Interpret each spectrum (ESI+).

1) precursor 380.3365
57.071|22.0 = C4H9+
71.086|24.9 = C5H11+
85.102|19.3 = C6H13+
89.060|100.0
107.071|5.9 = C4H11O3+
130.086|4.5
133.086|41.5
151.096|4.2 = C6H15O4+
177.112|10.9
195.123|40.8 = C8H19O5+ (C12H27N lost)
257.247|4.9
363.310|83.7 = C20H43O5+ (NH3 lost)
380.331|4.2
Annotation?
[M+NH4]+ of C20H42O5; probably 3,6,9,12-Tetraoxatetracosan-1-ol, CCCCCCCCCCCCOCCOCCOCCOCCO or a near isomer. Class: Organooxygen compounds. It comes off at 10.9 min.
Possible structures for C20H42O5 [M+NH4]+ (probability): 3,6,9,12-Tetraoxatetracosan-1-ol, CCCCCCCCCCCCOCCOCCOCCOCCO: 0.81; 2-[2-[2-[2-(3-methylundecoxy)ethoxy]ethoxy]ethoxy]ethanol, CCCCCCCCC(C)CCOCCOCCOCCOCCO: 0.06; not listed: 0.13

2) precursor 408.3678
57.071|8.2 = C4H9+
59.050|3.2
71.086|8.1 = C5H11+
85.102|5.1 = C6H13+
89.060|69.8
107.070|7.3 = C4H11O3+
130.086|4.5
133.086|35.2
151.096|4.9 = C6H15O4+
177.112|7.8
195.123|100.0 = C8H19O5+
331.263|6.5
391.341|5.1 = C22H47O5+ (NH3 lost)
408.362|3.3
Annotation?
C22H50NO5+; most likely C22H46O5 as [M+NH4]+. No structure assigned. Class: Organooxygen compounds. It comes off at 11.5 min.
Possible structures for C22H46O5 [M+NH4]+ (probability): 2-[2-[2-(2-tetradecoxyethoxy)ethoxy]ethoxy]ethanol, CCCCCCCCCCCCCCOCCOCCOCCOCCO: 0.30; CCCCCCCCCCCCC(C)OCCOCCOCCOCCO (in silico): 0.03; not listed: 0.67

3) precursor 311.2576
67.055|16.7 = C5H7+
69.071|24.5 = C5H9+
81.070|29.2 = C6H9+
83.086|18.7 = C6H11+
95.086|30.8 = C7H11+
97.102|15.5 = C7H13+
109.101|16.4 = C8H13+
121.101|15.9 = C9H13+ (C10H22O3 lost)
135.117|16.6 = C10H15+ (C9H20O3 lost)
214.842|37.4
214.855|27.9
270.279|37.7
279.232|18.8 = C18H31O2+ (CH4O lost)
311.257|100.0 = precursor
What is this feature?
Composition C19H35O3+; not identified further. It comes off at 11.4 min.

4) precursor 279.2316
67.055|20.8 = C5H7+
69.071|20.4 = C5H9+
81.070|32.2 = C6H9+ (C12H22O2 lost)
83.086|17.7 = C6H11+ (C12H20O2 lost)
93.070|17.0 = C7H9+ (C11H22O2 lost)
95.086|40.1 = C7H11+ (C11H20O2 lost)
107.086|15.9 = C8H11+ (C10H20O2 lost)
109.101|24.8 = C8H13+ (C10H18O2 lost)
121.101|26.3 = C9H13+ (C9H18O2 lost)
123.117|15.0 = C9H15+ (C9H16O2 lost)
135.117|21.2 = C10H15+ (C8H16O2 lost)
216.108|52.3
233.226|21.6 = C17H29+ (CH2O2 lost)
279.231|100.0 = precursor
Identity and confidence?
Composition C18H31O2+; not identified further. May be an in-source fragment. It comes off at 11.2 min.

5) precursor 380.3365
57.071|4.2 = C4H9+
71.086|7.2 = C5H11+
89.060|57.7
107.071|5.2 = C4H11O3+
130.086|5.1
133.086|34.4
151.096|5.3 = C6H15O4+
177.112|7.0
195.123|100.0 = C8H19O5+ (C12H27N lost)
363.310|3.6
Identity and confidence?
[M+NH4]+ of C20H42O5; a weak lead is 3,6,9,12-Tetraoxatetracosan-1-ol, CCCCCCCCCCCCOCCOCCOCCOCCO or something close to it. It comes off at 10.7 min.
Possible structures for C20H42O5 [M+NH4]+ (probability): 3,6,9,12-Tetraoxatetracosan-1-ol, CCCCCCCCCCCCOCCOCCOCCOCCO: 0.68; 2-[2-[2-(2-dodecan-2-yloxyethoxy)ethoxy]ethoxy]ethanol, CCCCCCCCCCC(C)OCCOCCOCCOCCO: 0.09; 2-[2-[2-(2-dodecan-3-yloxyethoxy)ethoxy]ethoxy]ethanol, CCCCCCCCCC(CC)OCCOCCOCCOCCO: 0.06; not listed: 0.17

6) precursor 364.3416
57.071|4.7 = C4H9+
71.086|5.2 = C5H11+
83.086|3.3
85.102|3.4
89.060|63.5
95.086|3.3
107.070|5.0 = C4H11O3+
130.086|6.1
133.086|9.8
151.096|100.0 = C6H15O4+
154.122|3.9
220.966|7.3
220.993|3.5
Which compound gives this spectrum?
[M+NH4]+ of C20H42O4; a weak lead is 2-[2-(2-tetradecoxyethoxy)ethoxy]ethanol, CCCCCCCCCCCCCCOCCOCCOCCO or something close to it. Class: Organooxygen compounds. It comes off at 11.4 min.
Possible structures for C20H42O4 [M+NH4]+ (probability): 2-[2-(2-tetradecoxyethoxy)ethoxy]ethanol, CCCCCCCCCCCCCCOCCOCCOCCO: 0.57; not listed: 0.43

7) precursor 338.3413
57.071|14.6 = C4H9+
69.071|21.1 = C5H9+
71.086|11.0 = C5H11+
81.070|11.7 = C6H9+
83.086|26.6 = C6H11+
95.086|15.6 = C7H11+
97.102|23.4 = C7H13+
109.102|11.1 = C8H13+
111.117|13.1 = C8H15+
121.101|8.8 = C9H13+
135.117|12.6 = C10H15+
303.304|18.7 = C22H39+ (H2O + NH3 lost)
321.315|24.6 = C22H41O+ (NH3 lost)
338.341|100.0 = precursor
Best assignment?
C22H44NO+; most likely C22H43NO as [M+H]+. No structure assigned. It comes off at 11.0 min.

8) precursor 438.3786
89.060|82.5
130.086|5.4
133.086|58.5
151.096|6.3 = C6H15O4+
177.112|9.8
195.123|4.9 = C8H19O5+
239.149|100.0 = C10H23O6+ (C13H29N lost)
What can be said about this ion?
C23H52NO6+; most likely C23H48O6 as [M+NH4]+. No structure assigned. Class: Organooxygen compounds. It comes off at 11.1 min.
Possible structures for C23H48O6 [M+NH4]+ (probability): 2-[2-[2-[2-(2-tridecoxyethoxy)ethoxy]ethoxy]ethoxy]ethanol, CCCCCCCCCCCCCOCCOCCOCCOCCOCCO: 0.20; CCCCCCCCCCCC(C)OCCOCCOCCOCCOCCO (in silico): 0.11; not listed: 0.69

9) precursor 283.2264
67.055|50.4 = C5H7+
69.071|53.6 = C5H9+
81.070|79.1 = C6H9+
83.086|50.2 = C6H11+
95.086|85.3 = C7H11+ (C10H20O3 lost)
109.101|62.7 = C8H13+ (C9H18O3 lost)
121.101|69.8 = C9H13+ (C8H18O3 lost)
135.117|46.2 = C10H15+ (C7H16O3 lost)
149.133|48.8 = C11H17+ (C6H14O3 lost)
191.180|44.3 = C14H23+ (C3H8O3 lost)
215.179|45.3 = C16H23+ (CH8O3 lost)
233.190|67.0 = C16H25O+ (CH6O2 lost)
242.248|100.0
251.237|43.8
What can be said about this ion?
Composition C17H31O3+; not identified further. It comes off at 11.0 min.

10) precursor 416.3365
81.070|67.8 = C6H9+
83.086|53.6 = C6H11+
95.086|77.7 = C7H11+
109.102|64.8 = C8H13+
123.117|62.2 = C9H15+
125.096|38.5 = C8H13O+
137.132|37.7 = C10H17+
147.117|38.3 = C11H15+
203.128|100.0 = C10H19O4+
321.278|77.1
331.263|47.5
335.294|39.8 = C22H39O2+ (CH7NO3 lost)
349.274|40.5 = C22H37O3+ (CH9NO2 lost)
367.284|49.8 = C22H39O4+ (CH7NO lost)
Which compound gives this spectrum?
C23H46NO5+; most likely C23H42O5 as [M+NH4]+. No structure assigned. It comes off at 10.8 min.

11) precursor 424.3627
71.086|6.2 = C5H11+
83.086|4.9 = C6H11+
89.060|84.2
100.112|5.6
130.086|6.6
133.086|75.0
151.096|5.7 = C6H15O4+
177.112|9.2
195.122|7.3 = C8H19O5+
216.996|11.3
217.009|37.7
239.149|100.0 = C10H23O6+ (C12H27N lost)
301.692|8.2
407.337|8.3 = C22H47O6+ (NH3 lost)
Which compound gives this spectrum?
[M+NH4]+ of C22H46O6; a weak lead is Laureth-5, CCCCCCCCCCCCOCCOCCOCCOCCOCCO or something close to it. Class: Organooxygen compounds. It comes off at 10.8 min.
Possible structures for C22H46O6 [M+NH4]+ (probability): Laureth-5, CCCCCCCCCCCCOCCOCCOCCOCCOCCO: 0.66; CCCCCCCCCCC(C)OCCOCCOCCOCCOCCO: 0.06; not listed: 0.28

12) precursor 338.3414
57.071|13.9 = C4H9+
69.071|19.2 = C5H9+
71.086|11.2 = C5H11+
81.070|12.3 = C6H9+
83.086|23.3 = C6H11+
95.086|14.3 = C7H11+
97.102|24.3 = C7H13+
109.101|10.2 = C8H13+
111.117|12.2 = C8H15+
135.117|10.4 = C10H15+
215.152|9.7
303.304|16.5 = C22H39+ (H2O + NH3 lost)
321.315|23.4 = C22H41O+ (NH3 lost)
338.341|100.0 = precursor
What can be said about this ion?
C22H44NO+; most likely C22H43NO as [M+H]+. No structure assigned. Class: Fatty Acyls. It comes off at 11.3 min.

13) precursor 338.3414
57.071|28.1 = C4H9+
69.071|26.5 = C5H9+
81.070|22.4 = C6H9+
83.086|29.9 = C6H11+
86.097|26.2 = C5H12N+
95.086|29.6 = C7H11+
97.102|29.8 = C7H13+
111.081|27.6 = C7H11O+
130.086|20.5
196.206|28.8 = C13H26N+ (C9H18O lost)
216.794|20.7
279.268|30.5 = C19H35O+ (C3H9N lost)
321.315|23.7 = C22H41O+ (NH3 lost)
338.341|100.0 = precursor
Best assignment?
C22H44NO+; most likely C22H43NO as [M+H]+. No structure assigned. It comes off at 10.9 min.

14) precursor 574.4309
57.071|8.6 = C4H9+
71.086|4.5 = C5H11+
74.097|100.0
81.071|4.1 = C6H9+
83.086|3.1
95.086|3.4
109.101|4.3 = C8H13+
123.117|3.3
215.134|46.8
301.700|6.7
313.274|11.0 = C19H37O3+
539.397|3.5
Which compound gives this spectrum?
Ion formula probably C31H60NO8+. It comes off at 11.5 min.

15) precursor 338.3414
57.071|12.8 = C4H9+
69.071|20.1 = C5H9+
71.086|10.8 = C5H11+
81.070|16.6 = C6H9+
83.086|30.0 = C6H11+
95.086|17.7 = C7H11+
97.102|26.2 = C7H13+
109.101|12.4 = C8H13+
111.117|12.1 = C8H15+
135.117|14.4 = C10H15+
303.304|12.8 = C22H39+ (H2O + NH3 lost)
306.214|10.6
321.315|27.0 = C22H41O+ (NH3 lost)
338.341|100.0 = precursor
What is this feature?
Tentatively the lipid FA 22:1 amide (C22H43NO, [M+H]+). It comes off at 10.8 min.

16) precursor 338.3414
57.071|13.6 = C4H9+
69.071|21.3 = C5H9+
71.086|13.2 = C5H11+
81.070|13.2 = C6H9+
83.086|27.1 = C6H11+
95.086|15.8 = C7H11+
97.102|24.5 = C7H13+
111.117|12.3 = C8H15+
114.092|9.8 = C6H12NO+
121.101|10.2 = C9H13+
135.117|11.0 = C10H15+
303.304|17.2 = C22H39+ (H2O + NH3 lost)
321.315|27.3 = C22H41O+ (NH3 lost)
338.341|100.0 = precursor
What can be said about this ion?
Tentatively the lipid FA 22:1 amide (C22H43NO, [M+H]+). It comes off at 11.2 min.

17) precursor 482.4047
89.060|100.0
130.086|8.7
133.086|67.9
170.118|3.3
177.112|20.9
195.123|4.2 = C8H19O5+
239.149|5.2 = C10H23O6+
283.175|91.8 = C12H27O7+ (C13H29N lost)
What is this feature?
C25H56NO7+; most likely C25H52O7 as [M+NH4]+. No structure assigned. Class: Organooxygen compounds. It comes off at 11.0 min.
Possible structures for C25H52O7 [M+NH4]+ (probability): CCCCCCCCCCCCCOCCOCCOCCOCCOCCOCCO: 0.27; CCCCCCCCCCCC(C)OCCOCCOCCOCCOCCOCCO (in silico): 0.08; not listed: 0.65

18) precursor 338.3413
57.071|12.6 = C4H9+
69.071|17.8 = C5H9+
71.086|9.6 = C5H11+
81.070|12.5 = C6H9+
83.086|21.7 = C6H11+
95.086|15.1 = C7H11+
97.102|20.9 = C7H13+
109.101|11.1 = C8H13+
111.117|12.8 = C8H15+
114.092|9.4 = C6H12NO+
135.117|10.0 = C10H15+
303.304|17.4 = C22H39+ (H2O + NH3 lost)
321.315|26.7 = C22H41O+ (NH3 lost)
338.341|100.0 = precursor
Annotation?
C22H44NO+; most likely C22H43NO as [M+H]+. No structure assigned. Class: Fatty Acyls. It comes off at 11.5 min.

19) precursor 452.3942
57.071|3.5
71.086|5.1 = C5H11+
89.060|79.0
107.071|3.1
130.086|7.9
133.086|59.9
151.097|5.8 = C6H15O4+
177.112|10.8
195.122|3.8
239.149|100.0 = C10H23O6+
301.695|5.4
Which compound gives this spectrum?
[M+NH4]+ of C24H50O6; probably CCCCCCCCCCCCCCOCCOCCOCCOCCOCCO or a near isomer. It comes off at 11.5 min.
Possible structures for C24H50O6 [M+NH4]+ (probability): CCCCCCCCCCCCCCOCCOCCOCCOCCOCCO: 0.75; not listed: 0.25

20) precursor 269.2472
69.071|57.3 = C5H9+
81.070|56.7 = C6H9+ (C11H24O2 lost)
83.086|64.3 = C6H11+ (C11H22O2 lost)
95.086|36.7 = C7H11+ (C10H22O2 lost)
97.102|64.8 = C7H13+ (C10H20O2 lost)
109.101|44.6 = C8H13+ (C9H20O2 lost)
121.101|49.2 = C9H13+ (C8H20O2 lost)
135.117|51.7 = C10H15+ (C7H18O2 lost)
149.132|54.0
163.148|47.3
219.211|100.0 = C16H27+ (CH6O2 lost)
220.957|43.0
228.231|43.6
237.221|80.0 = C16H29O+ (CH4O lost)
Annotation?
Composition C17H33O2+; not identified further. It comes off at 10.9 min.

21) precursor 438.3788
57.071|7.5 = C4H9+
71.086|6.2 = C5H11+
89.060|90.9
95.086|5.2 = C7H11+
130.086|6.0
133.086|65.5
151.096|5.8 = C6H15O4+
177.112|11.3
195.123|5.5 = C8H19O5+
216.786|28.1
216.799|16.4
239.149|100.0 = C10H23O6+ (C13H29N lost)
301.698|6.7
421.352|13.5 = C23H49O6+ (NH3 lost)
Annotation?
C23H52NO6+; most likely C23H48O6 as [M+NH4]+. No structure assigned. Class: Organooxygen compounds. It comes off at 11.3 min.
Possible structures for C23H48O6 [M+NH4]+ (probability): 2-[2-[2-[2-(2-tridecoxyethoxy)ethoxy]ethoxy]ethoxy]ethanol, CCCCCCCCCCCCCOCCOCCOCCOCCOCCO: 0.20; CCCCCCCCCCCC(C)OCCOCCOCCOCCOCCO (in silico): 0.11; not listed: 0.69

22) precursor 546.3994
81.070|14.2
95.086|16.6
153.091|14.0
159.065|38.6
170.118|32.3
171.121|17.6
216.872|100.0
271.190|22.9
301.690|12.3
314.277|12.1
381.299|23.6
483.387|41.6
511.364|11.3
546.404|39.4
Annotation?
Composition C29H56NO8+; not identified further. This scan alone may not settle the call. It comes off at 11.5 min.

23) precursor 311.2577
67.055|38.5 = C5H7+
69.071|43.9 = C5H9+
81.070|66.0 = C6H9+
83.086|43.8 = C6H11+
95.086|68.3 = C7H11+
109.101|40.0 = C8H13+
121.101|53.2 = C9H13+ (C10H22O3 lost)
135.117|36.1 = C10H15+ (C9H20O3 lost)
214.881|86.6
233.226|41.5 = C17H29+ (C2H6O3 lost)
261.221|31.1 = C18H29O+ (CH6O2 lost)
270.279|42.8
279.232|63.5 = C18H31O2+ (CH4O lost)
311.257|100.0 = precursor
What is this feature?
Composition C19H35O3+; not identified further. It comes off at 11.2 min.

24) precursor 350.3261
57.071|21.8 = C4H9+
71.086|17.8 = C5H11+
81.070|5.2 = C6H9+
85.102|10.7 = C6H13+
89.060|87.9
107.071|5.4 = C4H11O3+
109.102|5.8 = C8H13+
130.086|10.6
133.086|17.1
151.096|100.0 = C6H15O4+ (C13H29N lost)
262.189|6.9
301.685|7.7
318.251|5.7
333.299|29.1
Best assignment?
[M+NH4]+ of C19H40O4; a weak lead is 2-[2-(2-tridecoxyethoxy)ethoxy]ethanol, CCCCCCCCCCCCCOCCOCCOCCO or something close to it. Class: Organooxygen compounds. It comes off at 11.3 min.
Possible structures for C19H40O4 [M+NH4]+ (probability): 2-[2-(2-tridecoxyethoxy)ethoxy]ethanol, CCCCCCCCCCCCCOCCOCCOCCO: 0.56; 2-[2-[2-(11-methyldodecoxy)ethoxy]ethoxy]ethanol, CC(C)CCCCCCCCCCOCCOCCOCCO: 0.07; not listed: 0.37

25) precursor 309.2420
67.055|13.1 = C5H7+
71.086|10.1 = C5H11+
81.070|15.2 = C6H9+
93.070|13.3 = C7H9+
95.086|11.7 = C7H11+
107.086|9.9 = C8H11+
109.101|20.0 = C8H13+
121.101|10.2 = C9H13+ (C10H20O3 lost)
135.117|10.2 = C10H15+ (C9H18O3 lost)
151.112|30.4 = C10H15O+ (C9H18O2 lost)
173.117|10.3 = C9H17O3+ (C10H16 lost)
259.206|11.0 = C18H27O+ (CH6O2 lost)
277.216|100.0 = C18H29O2+ (CH4O lost)
309.242|16.3 = precursor
What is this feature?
Likely the lipid FA 18:3;O methyl ester (C19H32O3, [M+H]+). It comes off at 11.0 min.

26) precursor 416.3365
81.070|52.5 = C6H9+
83.086|33.6 = C6H11+
95.086|59.2 = C7H11+
109.101|48.2 = C8H13+
113.060|34.6 = C6H9O2+
119.086|56.0 = C9H11+
121.101|24.5 = C9H13+
127.075|26.1 = C7H11O2+
301.692|64.6
317.248|57.1 = C21H33O2+ (C2H13NO3 lost)
335.257|100.0
353.268|64.4
367.284|54.3 = C22H39O4+ (CH7NO lost)
398.305|61.7
Best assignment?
C23H46NO5+; most likely C23H42O5 as [M+NH4]+. No structure assigned. It comes off at 11.3 min.

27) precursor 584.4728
74.097|6.3
81.070|4.5 = C6H9+
87.045|4.7 = C4H7O2+
89.060|100.0 = C4H9O2+
130.086|9.2
133.086|77.4 = C6H13O3+
177.112|25.9 = C8H17O4+
217.025|6.2
217.038|24.8
283.175|4.8 = C12H27O7+
301.684|3.6
301.703|3.3
327.202|5.4 = C14H31O8+
371.227|59.8 = C16H35O9+
What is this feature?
[M+NH4]+ of C30H62O9; a weak lead is CCCCCCCCCCCCCCOCCOCCOCCOCCOCCOCCOCCOCCO or something close to it. Class: Organooxygen compounds. It comes off at 11.4 min.
Possible structures for C30H62O9 [M+NH4]+ (probability): CCCCCCCCCCCCCCOCCOCCOCCOCCOCCOCCOCCOCCO: 0.57; not listed: 0.43

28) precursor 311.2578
57.071|17.9 = C4H9+
67.055|20.5 = C5H7+
69.071|17.0 = C5H9+
71.086|20.3 = C5H11+
81.070|42.5 = C6H9+
83.086|23.3 = C6H11+
95.086|41.3 = C7H11+
109.101|18.8 = C8H13+
121.101|21.3 = C9H13+ (C10H22O3 lost)
135.117|23.0 = C10H15+ (C9H20O3 lost)
261.222|17.7 = C18H29O+ (CH6O2 lost)
270.279|100.0
279.232|48.4 = C18H31O2+ (CH4O lost)
311.258|74.5 = precursor
Which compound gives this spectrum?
Composition C19H35O3+; not identified further. It comes off at 11.3 min.

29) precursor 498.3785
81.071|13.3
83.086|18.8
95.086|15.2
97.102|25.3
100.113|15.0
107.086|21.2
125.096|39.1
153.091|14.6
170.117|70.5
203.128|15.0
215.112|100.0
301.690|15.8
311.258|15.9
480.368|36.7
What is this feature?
Low-mass fragments fit 170.117 C9H16NO2+, 153.091 C9H13O2+, 125.096 C8H13O+, 107.086 C8H11+, 100.113 C6H14N+, 97.102 C7H13+, 95.086 C7H11+, 83.086 C6H11+. It comes off at 11.1 min.

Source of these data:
Species named by the depositors: Synechococcus and Environmental
Instrument: Q-Exactive HF
Preparation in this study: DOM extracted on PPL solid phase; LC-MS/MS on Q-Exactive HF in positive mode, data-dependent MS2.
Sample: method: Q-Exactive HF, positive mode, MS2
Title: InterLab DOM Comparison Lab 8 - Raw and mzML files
